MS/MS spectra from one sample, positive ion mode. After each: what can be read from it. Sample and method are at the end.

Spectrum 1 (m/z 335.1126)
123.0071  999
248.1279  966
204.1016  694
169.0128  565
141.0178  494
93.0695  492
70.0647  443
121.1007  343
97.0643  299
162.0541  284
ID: By mass alone: 141.0178 C6H5O4+, 121.1007 C9H13+, 97.0643 C6H9O+, 93.0695 C7H9+, 70.0647 C4H8N+. Often a marker: 70.0647 (proline immonium); isomers are possible. RT 254 s.

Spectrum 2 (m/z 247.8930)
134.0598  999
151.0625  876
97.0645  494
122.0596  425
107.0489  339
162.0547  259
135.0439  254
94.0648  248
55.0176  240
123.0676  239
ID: Not annotated. RT 256 s.

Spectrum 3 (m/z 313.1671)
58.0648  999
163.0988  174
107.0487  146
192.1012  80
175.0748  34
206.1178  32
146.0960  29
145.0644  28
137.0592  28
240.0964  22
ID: By mass alone: 107.0487 C7H7O+, 58.0648 C3H8N+. Candidate ion formulas, none certain: C15H26N2O3P+ (86% of fragment height). RT 260 s.

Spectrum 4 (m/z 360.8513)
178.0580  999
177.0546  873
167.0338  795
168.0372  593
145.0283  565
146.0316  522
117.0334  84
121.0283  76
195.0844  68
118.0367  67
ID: Unknown. RT 260 s.

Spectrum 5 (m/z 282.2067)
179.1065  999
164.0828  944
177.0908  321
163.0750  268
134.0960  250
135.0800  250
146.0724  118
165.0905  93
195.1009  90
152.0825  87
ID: Likely formula C16H27NO3 ([M+H]+, ion C16H28NO3+). RT 263 s.
Chance of each structure for C16H27NO3 [M+H]+: 1-[1-(4,5-dimethoxy-2-methylphenyl)ethylamino]pentan-2-ol, CCCC(O)CNC(C)c1cc(OC)c(OC)cc1C, p=15%; COc1cc(C)c(C(C)NCC(C)CCO)cc1OC, p=9%; COc1cc(C)c(C(C)NCC(O)C(C)C)cc1OC, p=7%; COc1cc(C)c(CCOCCNC(C)C)cc1OC, p=6%; 1-[1-(4,5-dimethoxy-2-methylphenyl)ethylamino]pentan-3-ol, CCC(O)CCNC(C)c1cc(OC)c(OC)cc1C, p=5%; other, p=58%
Peak assignments: 195.1009: C11H15O3+ (C5H13N lost); 179.1065: C11H15O2+ (C5H13NO lost); 165.0905: C10H13O2+ (C6H15NO lost); 164.0828: C10H12O2+•; 146.0724: C10H10O+•; 135.0800: C9H11O+ (C7H17NO2 lost); 134.0960: C9H12N+ (C7H16O3 lost)

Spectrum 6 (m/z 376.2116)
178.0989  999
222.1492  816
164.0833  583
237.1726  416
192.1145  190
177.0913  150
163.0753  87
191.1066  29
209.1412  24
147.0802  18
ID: Best ion formula, uncertain: C21H30NO5+. RT 265 s.
Peak assignments: 237.1726: C14H23NO2+•; 192.1145: C12H16O2+•; 178.0989: C11H14O2+•; 177.0913: C11H13O2+ (C10H17NO3 lost); 164.0833: C10H12O2+•; 163.0753: C10H11O2+

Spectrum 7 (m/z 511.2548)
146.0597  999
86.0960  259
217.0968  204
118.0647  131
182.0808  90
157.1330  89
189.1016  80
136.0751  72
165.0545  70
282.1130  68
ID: By mass alone: 157.1330 C8H17N2O+, 136.0751 C8H10NO+, 118.0647 C8H8N+, 86.0960 C5H12N+. Often a marker: 86.0960 (leucine or isoleucine immonium); isomers are possible. Candidate ion formulas, none certain: C27H35N4O6+ (93% of fragment height). RT 278 s.

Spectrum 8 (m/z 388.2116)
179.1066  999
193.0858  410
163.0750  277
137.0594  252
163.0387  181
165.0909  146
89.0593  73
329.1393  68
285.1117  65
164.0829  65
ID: Best ion formula, uncertain: C22H30NO5+. RT 279 s.
Peak assignments: 285.1117: C17H17O4+ (C5H13NO lost); 193.0858: C11H13O3+ (C11H17NO2 lost); 179.1066: C11H15O2+; 165.0909: C10H13O2+; 163.0750: C10H11O2+; 163.0387: C9H7O3+; 137.0594: C8H9O2+

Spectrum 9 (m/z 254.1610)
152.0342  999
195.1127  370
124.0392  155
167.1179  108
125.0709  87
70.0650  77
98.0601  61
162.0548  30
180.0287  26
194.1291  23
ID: Best ion formula, uncertain: C11H20N5O2+. RT 280 s.

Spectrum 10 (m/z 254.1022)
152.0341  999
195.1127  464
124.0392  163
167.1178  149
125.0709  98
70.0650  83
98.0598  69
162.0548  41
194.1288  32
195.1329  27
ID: By mass alone: 125.0709 C6H9N2O+, 124.0392 C6H6NO2+, 98.0598 C5H8NO+, 70.0650 C4H8N+. RT 280 s.

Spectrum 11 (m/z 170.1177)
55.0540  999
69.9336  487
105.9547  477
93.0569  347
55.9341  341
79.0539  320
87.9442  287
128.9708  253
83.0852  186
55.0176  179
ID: Likely formula C9H15NO2 ([M+H]+, ion C9H16NO2+). RT 284 s.
Peak assignments: 93.0569: C6H7N+•; 83.0852: C6H11+ (C3H5NO2 lost); 79.0539: C6H7+ (C3H9NO2 lost); 55.0540: C4H7+ (C5H9NO2 lost); 55.0176: C3H3O+ (C6H13NO lost)

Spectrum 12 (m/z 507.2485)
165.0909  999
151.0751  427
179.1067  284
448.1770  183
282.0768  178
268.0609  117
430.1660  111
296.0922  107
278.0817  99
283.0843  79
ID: By mass alone: 165.0909 C10H13O2+, 151.0751 C9H11O2+. Candidate ion formulas, none certain: C21H39N4O8S+ (89% of fragment height). RT 284 s.

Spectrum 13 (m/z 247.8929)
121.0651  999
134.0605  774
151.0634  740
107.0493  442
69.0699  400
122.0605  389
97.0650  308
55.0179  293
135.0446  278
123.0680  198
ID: Unknown. RT 286 s.

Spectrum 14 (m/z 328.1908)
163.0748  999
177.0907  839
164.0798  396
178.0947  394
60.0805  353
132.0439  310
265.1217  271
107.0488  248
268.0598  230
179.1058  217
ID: Best ion formula, uncertain: C20H26NO3+. RT 288 s.
Peak assignments: 265.1217: C18H17O2+ (C2H9NO lost); 179.1058: C11H15O2+ (C9H11NO lost); 177.0907: C11H13O2+ (C9H13NO lost); 163.0748: C10H11O2+ (C10H15NO lost); 132.0439: C8H6NO+ (C12H20O2 lost); 107.0488: C7H7O+; 60.0805: C3H10N+

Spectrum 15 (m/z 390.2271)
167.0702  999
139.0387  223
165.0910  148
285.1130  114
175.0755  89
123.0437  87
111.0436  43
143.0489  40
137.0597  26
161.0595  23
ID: Best ion formula, uncertain: C22H32NO5+. RT 292 s.
Peak assignments: 175.0755: C11H11O2+; 167.0702: C9H11O3+; 165.0910: C10H13O2+; 139.0387: C7H7O3+; 123.0437: C7H7O2+; 111.0436: C6H7O2+

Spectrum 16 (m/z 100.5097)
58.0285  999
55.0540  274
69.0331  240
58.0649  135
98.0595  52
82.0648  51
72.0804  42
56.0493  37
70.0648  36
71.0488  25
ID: Unknown. RT 300 s.

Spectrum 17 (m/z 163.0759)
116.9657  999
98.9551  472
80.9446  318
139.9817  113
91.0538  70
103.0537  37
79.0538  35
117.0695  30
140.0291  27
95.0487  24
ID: The ion is C10H11O2+. Some main peaks are unassigned, so the spectrum may be mixed. RT 301 s.

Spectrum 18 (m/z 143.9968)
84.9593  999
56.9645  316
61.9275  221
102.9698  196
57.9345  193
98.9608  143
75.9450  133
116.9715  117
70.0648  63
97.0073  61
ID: Reads as inorganic or metal-containing ion. RT 305 s.

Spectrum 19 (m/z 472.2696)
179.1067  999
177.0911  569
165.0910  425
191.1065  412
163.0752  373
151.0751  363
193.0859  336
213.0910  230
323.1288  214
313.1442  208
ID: Best ion formula, uncertain: C27H38NO6+. RT 306 s.
Peak assignments: 213.0910: C14H13O2+; 193.0859: C11H13O3+; 191.1065: C12H15O2+; 179.1067: C11H15O2+; 177.0911: C11H13O2+; 165.0910: C10H13O2+; 163.0752: C10H11O2+; 151.0751: C9H11O2+

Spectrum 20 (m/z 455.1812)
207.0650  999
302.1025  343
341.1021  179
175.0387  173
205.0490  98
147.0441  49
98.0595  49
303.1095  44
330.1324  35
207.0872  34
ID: Candidate ion formulas, none certain: C24H27N2O7+ (94% of fragment height). The first would be C24H26N2O7 as [M+H]+. Under C24H27N2O7+: peaks explained: 341.1021 C19H17O6+, 302.1025 C16H16NO5+, 207.0650 C11H11O4+, 205.0490 C11H9O4+, 175.0387 C10H7O3+, 147.0441 C9H7O2+, 98.0595 C5H8NO+. RT 308 s.

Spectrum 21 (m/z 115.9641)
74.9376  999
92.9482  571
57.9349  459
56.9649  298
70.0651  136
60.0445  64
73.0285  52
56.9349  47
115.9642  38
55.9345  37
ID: Likely nickel adduct ion: NiC2H4NO+. RT 309 s.

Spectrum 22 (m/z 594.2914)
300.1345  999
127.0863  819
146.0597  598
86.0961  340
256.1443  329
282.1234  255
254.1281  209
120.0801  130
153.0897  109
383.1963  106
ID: By mass alone: 127.0863 C6H11N2O+, 120.0801 C8H10N+, 86.0961 C5H12N+. Often a marker: 86.0961 (leucine or isoleucine immonium); isomers are possible. RT 311 s.

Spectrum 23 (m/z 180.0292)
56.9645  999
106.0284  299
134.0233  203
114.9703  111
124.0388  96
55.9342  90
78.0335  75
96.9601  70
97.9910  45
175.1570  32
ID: Reads as inorganic or metal-containing ion. RT 320 s.

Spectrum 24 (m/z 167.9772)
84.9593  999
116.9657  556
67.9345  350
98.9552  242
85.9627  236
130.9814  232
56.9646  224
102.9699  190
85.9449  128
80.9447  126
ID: Reads as inorganic or metal-containing ion. A better scan would help confirm this. RT 326 s.

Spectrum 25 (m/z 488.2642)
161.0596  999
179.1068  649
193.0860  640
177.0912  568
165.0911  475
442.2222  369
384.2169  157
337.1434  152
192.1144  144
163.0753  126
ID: Best ion formula, uncertain: C27H38NO7+. RT 327 s.
Peak assignments: 442.2222: C25H32NO6+ (C2H6O lost); 384.2169: C23H30NO4+ (C4H8O3 lost); 193.0860: C11H13O3+; 192.1144: C12H16O2+•; 179.1068: C11H15O2+; 177.0912: C11H13O2+; 165.0911: C10H13O2+; 163.0753: C10H11O2+; 161.0596: C10H9O2+

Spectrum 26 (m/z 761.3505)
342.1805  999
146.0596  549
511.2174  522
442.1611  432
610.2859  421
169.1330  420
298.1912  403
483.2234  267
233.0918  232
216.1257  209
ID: By mass alone: 169.1330 C9H17N2O+. RT 328 s.

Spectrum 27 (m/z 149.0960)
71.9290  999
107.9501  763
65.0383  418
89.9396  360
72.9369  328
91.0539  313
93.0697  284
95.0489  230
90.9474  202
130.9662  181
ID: The ion is C10H13O+. Some main peaks are unassigned, so the spectrum may be mixed. RT 330 s.

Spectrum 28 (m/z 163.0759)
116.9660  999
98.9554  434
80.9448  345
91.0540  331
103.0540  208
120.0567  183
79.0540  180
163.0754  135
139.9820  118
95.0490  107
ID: The ion is C10H11O2+. Some main peaks are unassigned, so the spectrum may be mixed. RT 331 s.

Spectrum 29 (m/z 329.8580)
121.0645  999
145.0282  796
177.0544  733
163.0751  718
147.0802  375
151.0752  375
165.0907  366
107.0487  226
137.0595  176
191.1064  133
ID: By mass alone: 121.0645 C8H9O+, 107.0487 C7H7O+. RT 331 s.

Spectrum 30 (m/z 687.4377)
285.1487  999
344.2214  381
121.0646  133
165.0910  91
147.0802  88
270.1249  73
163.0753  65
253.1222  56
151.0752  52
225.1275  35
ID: By mass alone: 165.0910 C10H13O2+, 151.0752 C9H11O2+, 121.0646 C8H9O+. Candidate ion formulas, none certain: C42H59N2O6+ (100% of fragment height). RT 332 s.

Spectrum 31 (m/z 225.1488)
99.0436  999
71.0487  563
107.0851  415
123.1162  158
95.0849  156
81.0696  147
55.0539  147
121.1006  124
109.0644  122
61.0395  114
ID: Best ion formula, uncertain: C13H21O3+. This ion alone may not settle the call. RT 336 s.
Peak assignments: 123.1162: C9H15+ (C4H6O3 lost); 121.1006: C9H13+ (C4H8O3 lost); 109.0644: C7H9O+ (C6H12O2 lost); 107.0851: C8H11+ (C5H10O3 lost); 99.0436: C5H7O2+ (C8H14O lost); 95.0849: C7H11+ (C6H10O3 lost); 81.0696: C6H9+ (C7H12O3 lost); 71.0487: C4H7O+ (C9H14O2 lost); 55.0539: C4H7+ (C9H14O3 lost)

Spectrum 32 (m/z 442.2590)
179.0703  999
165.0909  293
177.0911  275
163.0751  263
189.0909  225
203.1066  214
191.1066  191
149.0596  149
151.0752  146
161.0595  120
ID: Likely Licoricidin, COc1c(CC=C(C)C)c(O)cc2c1CC(c1ccc(O)c(CC=C(C)C)c1O)CO2 (C26H32O5, [M+NH4]+). RT 339 s.
Chance of each structure for C26H32O5 [M+NH4]+: Licoricidin, COc1c(CC=C(C)C)c(O)cc2c1CC(c1ccc(O)c(CC=C(C)C)c1O)CO2, p=80%; other, p=20%
Peak assignments: 203.1066: C13H15O2+; 191.1066: C12H15O2+; 189.0909: C12H13O2+; 179.0703: C10H11O3+; 177.0911: C11H13O2+; 165.0909: C10H13O2+; 163.0751: C10H11O2+; 161.0595: C10H9O2+; 151.0752: C9H11O2+; 149.0596: C9H9O2+

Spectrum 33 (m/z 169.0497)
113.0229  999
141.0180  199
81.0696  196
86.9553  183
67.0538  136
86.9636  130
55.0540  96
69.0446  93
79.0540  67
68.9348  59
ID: Likely formula C8H8O4 ([M+H]+, ion C8H9O4+). RT 340 s.
Chance of each structure for C8H8O4 [M+H]+: 2-ethoxy-5-hydroxycyclohexa-2,5-diene-1,4-dione, CCOC1=CC(=O)C(O)=CC1=O, p=41%; CCOC1=CC(=O)C=C(O)C1=O (in silico), p=4%; other, p=55%
Peak assignments: 141.0180: C6H5O4+ (C2H4 lost); 113.0229: C5H5O3+ (C3H4O lost); 81.0696: C6H9+ (C2O4 lost); 79.0540: C6H7+ (C2H2O4 lost); 67.0538: C5H7+ (C3H2O4 lost); 55.0540: C4H7+ (C4H2O4 lost)

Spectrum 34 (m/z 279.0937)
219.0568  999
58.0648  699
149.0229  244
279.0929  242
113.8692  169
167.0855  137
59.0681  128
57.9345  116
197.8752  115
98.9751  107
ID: By mass alone: 167.0855 C13H11+, 58.0648 C3H8N+. RT 341 s.

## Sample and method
Species: Piper fimbriulatum
Method: Orbitrap ID-X, LC-MS/MS
Title: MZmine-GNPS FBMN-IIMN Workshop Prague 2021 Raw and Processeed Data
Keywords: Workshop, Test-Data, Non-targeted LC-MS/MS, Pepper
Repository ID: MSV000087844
